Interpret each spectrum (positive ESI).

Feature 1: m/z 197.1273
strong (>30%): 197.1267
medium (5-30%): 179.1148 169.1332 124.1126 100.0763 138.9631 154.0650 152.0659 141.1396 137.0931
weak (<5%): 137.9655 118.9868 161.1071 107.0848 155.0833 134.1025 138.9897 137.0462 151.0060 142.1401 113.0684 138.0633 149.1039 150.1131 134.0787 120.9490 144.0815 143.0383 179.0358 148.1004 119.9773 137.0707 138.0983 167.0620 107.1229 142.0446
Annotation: Tentative composition C10H17N2O2+. It comes off at 3.1 min. CE 13.

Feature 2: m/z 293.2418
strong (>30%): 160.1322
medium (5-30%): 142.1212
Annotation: [M+H]+ of C14H32N2O4, probably Edetol, CC(O)CN(CCN(CC(C)O)CC(C)O)CC(C)O. Confidence 0.78. It comes off at 3.2 min. CE 21.
Peak formulas, by exact mass: 160.1322 C8H18NO2+ (*CCN(CC(C)O)CC(C)O); 142.1212 C8H16NO+
Candidates for C14H32N2O4 [M+H]+, with the chance of each: Edetol, CC(O)CN(CCN(CC(C)O)CC(C)O)CC(C)O (78%); not listed (22%)

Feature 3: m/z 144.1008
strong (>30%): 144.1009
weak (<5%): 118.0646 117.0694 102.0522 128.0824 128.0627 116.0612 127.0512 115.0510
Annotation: Tentative composition C7H14NO2+. It comes off at 3.2 min. CE 9.

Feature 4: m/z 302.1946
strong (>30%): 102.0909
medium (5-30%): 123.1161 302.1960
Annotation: [M+H]+ of C15H27NO5; best candidate, uncertain: CC1(C)CC(OC(=O)CCC(=O)O)CC(C)(C)N1CCO. Confidence 0.66. It comes off at 3.3 min. CE 22.
Peak formulas, by exact mass: 302.1960 C15H28NO5+ (precursor); 123.1161 C9H15+; 102.0909 C5H12NO+
Candidates for C15H27NO5 [M+H]+, with the chance of each: CC1(C)CC(OC(=O)CCC(=O)O)CC(C)(C)N1CCO (66%); CC1(C)CC(O)CC(C)(C)N1CCOC(=O)CCC(=O)O (5%); CCON1C(C)(C)CC(OC(=O)CCC(=O)O)CC1(C)C (4%); CC(O)N1C(C)(C)CC(OC(=O)CCC(=O)O)CC1(C)C (3%); not listed (22%)

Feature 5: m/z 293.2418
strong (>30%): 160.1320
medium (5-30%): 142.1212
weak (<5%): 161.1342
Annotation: [M+H]+ of C14H32N2O4, probably Edetol, CC(O)CN(CCN(CC(C)O)CC(C)O)CC(C)O. Confidence 0.78. It comes off at 3.3 min. CE 21.
Peak formulas, by exact mass: 160.1320 C8H18NO2+ (*CCN(CC(C)O)CC(C)O); 142.1212 C8H16NO+
Candidates for C14H32N2O4 [M+H]+, with the chance of each: Edetol, CC(O)CN(CCN(CC(C)O)CC(C)O)CC(C)O (78%); not listed (22%)

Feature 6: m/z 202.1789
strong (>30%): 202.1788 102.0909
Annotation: [M+H]+ of C11H23NO2, probably 4-Hydroxy-1-(2-hydroxyethyl)-2,2,6,6-tetramethylpiperidine, CC1(C)CC(O)CC(C)(C)N1CCO. Confidence 0.71. It comes off at 3.5 min. CE 14.
Peak formulas, by exact mass: 202.1788 C11H24NO2+ (precursor); 102.0909 C5H12NO+
Candidates for C11H23NO2 [M+H]+, with the chance of each: 4-Hydroxy-1-(2-hydroxyethyl)-2,2,6,6-tetramethylpiperidine, CC1(C)CC(O)CC(C)(C)N1CCO (71%); 1-(2-hydroxyethyl)-2,2,5,6-tetramethylpiperidin-4-ol, CC1C(O)CC(C)(C)N(CCO)C1C (3%); not listed (26%)

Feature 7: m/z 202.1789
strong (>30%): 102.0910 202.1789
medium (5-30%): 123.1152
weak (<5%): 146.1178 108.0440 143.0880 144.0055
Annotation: Tentative composition C11H24NO2+. The call may need more than this one scan. Confidence 0.84. It comes off at 3.6 min. CE 14.
Peak formulas, by exact mass: 202.1789 C11H24NO2+ (precursor); 123.1152 C9H15+; 102.0910 C5H12NO+
Candidates for C11H23NO2 [M+H]+, with the chance of each: 4-Hydroxy-1-(2-hydroxyethyl)-2,2,6,6-tetramethylpiperidine, CC1(C)CC(O)CC(C)(C)N1CCO (44%); 1-(2-hydroxyethyl)-2,2,5,6-tetramethylpiperidin-4-ol, CC1C(O)CC(C)(C)N(CCO)C1C (3%); 1-hydroxy-2,2,6-trimethyl-6-propylpiperidin-4-ol, CCCC1(C)CC(O)CC(C)(C)N1O (3%); not listed (50%)

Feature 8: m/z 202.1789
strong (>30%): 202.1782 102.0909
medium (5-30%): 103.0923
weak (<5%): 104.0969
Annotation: Tentative composition C11H24NO2+. A better scan would help confirm this. Confidence 0.84. It comes off at 3.8 min. CE 14.
Peak formulas, by exact mass: 202.1782 C11H24NO2+ (precursor); 102.0909 C5H12NO+

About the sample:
Sample origin: Homo sapiens
Mass spectrometer: Agilent 6550 QTOF
Sample metadata: material: follicular fluid; clinical group: unexplained infertility; method: RPLC positive mode; sample source: Follicular fluid; fertility status: UI
Project: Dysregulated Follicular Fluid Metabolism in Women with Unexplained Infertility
